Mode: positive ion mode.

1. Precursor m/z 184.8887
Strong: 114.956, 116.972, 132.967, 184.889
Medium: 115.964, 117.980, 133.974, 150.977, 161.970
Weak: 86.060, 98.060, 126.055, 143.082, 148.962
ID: Likely inorganic or metal-containing ion. Confidence 0.80. Eluted at 6.9 min.

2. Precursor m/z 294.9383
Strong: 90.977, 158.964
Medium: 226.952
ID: Likely inorganic or metal-containing ion. Confidence 0.80. Eluted at 6.8 min.

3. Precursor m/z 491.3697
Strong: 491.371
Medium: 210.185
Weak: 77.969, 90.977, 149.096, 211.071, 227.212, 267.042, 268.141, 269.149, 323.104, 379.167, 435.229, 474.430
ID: Ion formula probably C28H52NaO5+. A better scan would help confirm this. Eluted at 6.7 min.

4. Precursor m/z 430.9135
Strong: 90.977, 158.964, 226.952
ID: Probably not a sample metabolite as such: salt cluster ion, C6H6O12Na7+. Confidence 0.84. Eluted at 6.9 min.

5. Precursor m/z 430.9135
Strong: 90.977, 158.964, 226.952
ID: Probably not a sample metabolite as such: salt cluster ion, C6H6O12Na7+. Confidence 0.84. Eluted at 6.8 min.

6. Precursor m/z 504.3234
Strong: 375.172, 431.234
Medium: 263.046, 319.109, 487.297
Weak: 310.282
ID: [M+NH4]+ of C29H43O4P; best candidate, uncertain: CC(C)(C)c1cc2c(c(C(C)(C)C)c1)OP(=O)(O)Oc1c(cc(C(C)(C)C)cc1C(C)(C)C)C2. Confidence 0.63. Eluted at 6.8 min.
Peak assignments: 263.046 C13H12O4P+; 319.109 C17H20O4P+; 375.172 C21H28O4P+; 431.234 C25H36O4P+; 487.297 C29H44O4P+
Chance of each structure for C29H43O4P [M+NH4]+: 0.63 CC(C)(C)c1cc2c(c(C(C)(C)C)c1)OP(=O)(O)Oc1c(cc(C(C)(C)C)cc1C(C)(C)C)C2; 0.37 not listed

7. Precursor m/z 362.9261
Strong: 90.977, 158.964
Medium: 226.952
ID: Probably not a sample metabolite as such: salt cluster ion, C5H5O10Na6+. Confidence 0.94. Eluted at 6.6 min.

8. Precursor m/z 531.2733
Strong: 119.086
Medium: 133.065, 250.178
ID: Formula candidates: C33H39O6+ (score 0.77, explains 94%); C25H43N2O8S+ (score 0.11, explains 94%). If C33H39O6+: main product ions: 133.065 C9H9O+, 119.086 C9H11+. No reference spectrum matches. Eluted at 6.7 min.

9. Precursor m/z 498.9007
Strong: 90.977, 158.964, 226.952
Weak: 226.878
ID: Probably not a sample metabolite as such: salt cluster ion, C7H3O10F6Na6+. Confidence 0.96. Eluted at 6.9 min.

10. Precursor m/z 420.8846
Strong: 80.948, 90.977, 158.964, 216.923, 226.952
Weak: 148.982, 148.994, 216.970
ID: Likely inorganic or metal-containing ion. Confidence 0.80. Eluted at 6.9 min.

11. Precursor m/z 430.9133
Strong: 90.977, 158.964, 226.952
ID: Probably not a sample metabolite as such: salt cluster ion, C6H6O12Na7+. Confidence 0.84. Eluted at 6.6 min.

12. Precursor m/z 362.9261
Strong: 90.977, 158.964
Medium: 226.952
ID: Likely inorganic or metal-containing ion. Confidence 0.80. Eluted at 6.8 min.

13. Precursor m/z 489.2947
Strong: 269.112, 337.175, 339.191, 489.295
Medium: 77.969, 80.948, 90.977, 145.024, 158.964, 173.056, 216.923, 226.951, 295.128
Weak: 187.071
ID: Composition C23H47NaO7P+; not identified further. A better scan would help confirm this. Eluted at 6.8 min.

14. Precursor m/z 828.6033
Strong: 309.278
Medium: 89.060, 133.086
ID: [M+NH4]+ of C42H82O14; a weak lead is CCCCCCCCC=CCCCCCCCC(=O)OCCOCCOCCOCCOCCOCCOCCOCCOCCOCCOCCOCCO or something close to it. Confidence 0.68. Eluted at 6.6 min.
Peak assignments: 89.060 C4H9O2+; 133.086 C6H13O3+; 309.278 C20H37O2+
Chance of each structure for C42H82O14 [M+NH4]+: 0.68 CCCCCCCCC=CCCCCCCCC(=O)OCCOCCOCCOCCOCCOCCOCCOCCOCCOCCOCCOCCO; 0.32 not listed

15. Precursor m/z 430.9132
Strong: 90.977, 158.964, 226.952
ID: Probably not a sample metabolite as such: salt cluster ion, C6H6O12Na7+. Confidence 0.84. Eluted at 6.5 min.

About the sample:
Source: Homo sapiens
Instrument: Q Exactive
Sample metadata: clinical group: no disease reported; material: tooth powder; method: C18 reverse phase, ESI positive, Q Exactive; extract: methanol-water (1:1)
Data set: phase2 1000 teeth
